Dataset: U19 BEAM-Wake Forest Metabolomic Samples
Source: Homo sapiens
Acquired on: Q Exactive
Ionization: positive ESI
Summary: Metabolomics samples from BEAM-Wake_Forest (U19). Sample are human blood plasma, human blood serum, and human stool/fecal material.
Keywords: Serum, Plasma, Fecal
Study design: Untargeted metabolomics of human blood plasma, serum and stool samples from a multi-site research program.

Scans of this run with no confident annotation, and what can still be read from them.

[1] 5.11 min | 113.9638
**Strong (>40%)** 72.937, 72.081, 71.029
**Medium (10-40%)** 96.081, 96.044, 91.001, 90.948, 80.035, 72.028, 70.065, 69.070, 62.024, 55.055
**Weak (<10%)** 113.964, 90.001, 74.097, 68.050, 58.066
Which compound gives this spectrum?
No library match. No confident formula.

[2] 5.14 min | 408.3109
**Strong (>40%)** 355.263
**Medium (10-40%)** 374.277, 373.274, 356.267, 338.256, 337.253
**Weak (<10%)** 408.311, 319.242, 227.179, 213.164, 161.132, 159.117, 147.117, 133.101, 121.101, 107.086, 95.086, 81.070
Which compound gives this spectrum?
[M+NH4]+ of C24H38O4; a weak lead is 7alpha-hydroxy-3-oxo-5beta-cholan-24-oate, CC(CCC(=O)O)C1CCC2C3C(O)CC4CC(=O)CCC4(C)C3CCC12C or something close to it. Likely class: Steroids and steroid derivatives. (p = 0.68).
Ranked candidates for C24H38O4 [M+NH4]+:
  0.41 7alpha-hydroxy-3-oxo-5beta-cholan-24-oate, CC(CCC(=O)O)C1CCC2C3C(O)CC4CC(=O)CCC4(C)C3CCC12C
  0.24 12alpha-hydroxy-3-oxo-5beta-cholan-24-oate, CC(CCC(=O)O)C1CCC2C3CCC4CC(=O)CCC4(C)C3CC(O)C12C
  0.06 3beta-Hydroxy-11-oxo-5beta-cholan-24-oic Acid, CC(CCC(=O)O)C1CCC2C3CCC4CC(O)CCC4(C)C3C(=O)CC12C
  0.05 CC(CCC(=O)O)C1CCC2C3CC(=O)C4CC(O)CCC4(C)C3CCC12C
  0.24 none of these
Peak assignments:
  m/z 408.311 precursor
  m/z 373.274 C24H37O3+ (loss of H2O + NH3)
  m/z 355.263 C24H35O2+ (loss of 2 H2O + NH3)
  m/z 337.253 C24H33O+ (loss of H9NO3)
  m/z 319.242 C24H31+ (loss of H11NO4)
  m/z 213.164 C16H21+
  m/z 159.117 C12H15+
  m/z 121.101 C9H13+
  m/z 107.086 C8H11+

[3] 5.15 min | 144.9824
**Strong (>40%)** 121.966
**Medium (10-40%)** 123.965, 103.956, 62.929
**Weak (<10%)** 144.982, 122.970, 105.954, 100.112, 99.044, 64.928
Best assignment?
Likely inorganic or metal-containing ion. (p = 0.80)

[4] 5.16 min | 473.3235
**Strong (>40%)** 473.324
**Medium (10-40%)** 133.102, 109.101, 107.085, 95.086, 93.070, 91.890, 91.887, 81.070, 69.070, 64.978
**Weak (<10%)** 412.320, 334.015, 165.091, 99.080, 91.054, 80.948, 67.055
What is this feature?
Tentatively trihydroxycholestanoic acid, CC(CCCC(C)C1CCC2C3C(O)CC4CC(O)CCC4(C)C3CC(O)C12C)C(=O)O (C27H46O5, [M+Na]+). This ion alone may not settle the call. (p = 0.59).
Peak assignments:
  m/z 473.324 precursor
  m/z 165.091 C10H13O2+
  m/z 133.102 C10H13+
  m/z 109.101 C8H13+
  m/z 107.085 C8H11+
  m/z 99.080 C6H11O+
  m/z 95.086 C7H11+
  m/z 93.070 C7H9+
  m/z 91.054 C7H7+
  m/z 81.070 C6H9+
  m/z 69.070 C5H9+
  m/z 67.055 C5H7+

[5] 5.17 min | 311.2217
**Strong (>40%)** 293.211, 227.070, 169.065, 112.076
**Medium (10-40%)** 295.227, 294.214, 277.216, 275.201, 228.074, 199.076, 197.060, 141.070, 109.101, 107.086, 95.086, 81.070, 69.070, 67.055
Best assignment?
Best ion formula, uncertain: C18H31O4+.

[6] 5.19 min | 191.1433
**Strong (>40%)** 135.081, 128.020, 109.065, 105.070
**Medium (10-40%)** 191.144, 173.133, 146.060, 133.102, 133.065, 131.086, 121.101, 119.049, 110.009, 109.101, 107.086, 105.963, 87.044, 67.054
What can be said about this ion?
Best ion formula, uncertain: C13H19O+. (p = 0.59).
Peak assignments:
  m/z 191.144 precursor
  m/z 173.133 C13H17+ (loss of H2O)
  m/z 135.081 C9H11O+ (loss of C4H8)
  m/z 133.102 C10H13+ (loss of C3H6O)
  m/z 133.065 C9H9O+ (loss of C4H10)
  m/z 131.086 C10H11+ (loss of C3H8O)
  m/z 121.101 C9H13+ (loss of C4H6O)
  m/z 119.049 C8H7O+ (loss of C5H12)
  m/z 109.101 C8H13+ (loss of C5H6O)
  m/z 109.065 C7H9O+ (loss of C6H10)
  m/z 107.086 C8H11+ (loss of C5H8O)
  m/z 105.070 C8H9+ (loss of C5H10O)
  m/z 67.054 C5H7+

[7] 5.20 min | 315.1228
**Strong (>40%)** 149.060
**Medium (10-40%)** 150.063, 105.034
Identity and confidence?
[M+H]+ of C18H18O5, probably Diethylene glycol dibenzoate, O=C(OCCOCCOC(=O)c1ccccc1)c1ccccc1. (p = 0.84).
Ranked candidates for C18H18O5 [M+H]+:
  0.84 Diethylene glycol dibenzoate, O=C(OCCOCCOC(=O)c1ccccc1)c1ccccc1
  0.16 none of these
Peak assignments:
  m/z 149.060 C9H9O2+ (piece *CCOC(=O)c1ccccc1)
  m/z 105.034 C7H5O+ benzoyl

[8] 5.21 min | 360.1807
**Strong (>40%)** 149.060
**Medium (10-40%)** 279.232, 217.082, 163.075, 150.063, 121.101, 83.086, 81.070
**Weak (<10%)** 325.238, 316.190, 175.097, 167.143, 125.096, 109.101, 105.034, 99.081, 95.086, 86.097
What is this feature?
Likely formula C20H22O5 ([M+NH4]+, ion C20H26NO5+). (p = 0.86).
Peak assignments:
  m/z 316.190 C19H26NO3+ (loss of CO2)
  m/z 175.097 C8H15O4+
  m/z 167.143 C11H19O+
  m/z 163.075 C10H11O2+
  m/z 149.060 C9H9O2+
  m/z 125.096 C8H13O+
  m/z 121.101 C9H13+
  m/z 109.101 C8H13+
  m/z 105.034 C7H5O+
  m/z 99.081 C6H11O+
  m/z 95.086 C7H11+
  m/z 83.086 C6H11+
  m/z 81.070 C6H9+
